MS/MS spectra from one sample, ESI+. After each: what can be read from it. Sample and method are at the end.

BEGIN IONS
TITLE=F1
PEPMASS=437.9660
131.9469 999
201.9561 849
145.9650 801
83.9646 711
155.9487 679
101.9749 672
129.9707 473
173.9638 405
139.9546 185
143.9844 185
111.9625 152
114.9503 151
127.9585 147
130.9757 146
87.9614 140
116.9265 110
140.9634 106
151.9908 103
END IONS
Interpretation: Likely inorganic or metal-containing ion. Retention 133 s.

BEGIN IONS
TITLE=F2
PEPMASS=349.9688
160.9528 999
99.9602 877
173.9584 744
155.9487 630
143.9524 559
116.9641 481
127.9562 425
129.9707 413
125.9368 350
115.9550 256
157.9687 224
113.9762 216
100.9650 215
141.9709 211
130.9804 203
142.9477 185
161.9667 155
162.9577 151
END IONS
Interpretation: Likely inorganic or metal-containing ion. Retention 66 s.

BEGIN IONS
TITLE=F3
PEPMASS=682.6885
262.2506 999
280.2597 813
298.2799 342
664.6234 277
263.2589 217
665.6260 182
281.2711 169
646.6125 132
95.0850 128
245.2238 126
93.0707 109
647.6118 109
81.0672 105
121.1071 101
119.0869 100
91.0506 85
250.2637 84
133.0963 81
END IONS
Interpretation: Likely inorganic or metal-containing ion. This scan alone may not settle the call. Retention 503 s.

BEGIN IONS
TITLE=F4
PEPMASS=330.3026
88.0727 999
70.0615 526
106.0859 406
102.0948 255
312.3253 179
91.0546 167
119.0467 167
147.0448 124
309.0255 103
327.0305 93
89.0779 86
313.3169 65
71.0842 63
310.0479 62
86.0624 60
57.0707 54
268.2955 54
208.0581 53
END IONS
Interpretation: Ion formula probably C19H40NO3+. Some main peaks are unassigned, so the spectrum may be mixed. Retention 297 s.

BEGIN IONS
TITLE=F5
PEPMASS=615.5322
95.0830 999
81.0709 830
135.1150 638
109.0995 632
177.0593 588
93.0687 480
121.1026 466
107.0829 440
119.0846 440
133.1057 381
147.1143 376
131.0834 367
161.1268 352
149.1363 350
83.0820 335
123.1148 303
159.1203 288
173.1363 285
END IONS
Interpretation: Ion formula probably C40H71O4+. Retention 494 s.

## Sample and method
Species: Dillenia philippinensis
Acquired on: Xevo G2-S QTof
Study design: Water decoctions of plant biowaste (fruit peels, bark, leaves) were profiled by untargeted LC-MS/MS to find dye compounds. The design compares chemical profiles between plant species.
Extract: hot water (100 °C, 30 min)
Latitude and longitude as deposited: 32.88 N, 117.23 W
Material: fruit peel water extract
Data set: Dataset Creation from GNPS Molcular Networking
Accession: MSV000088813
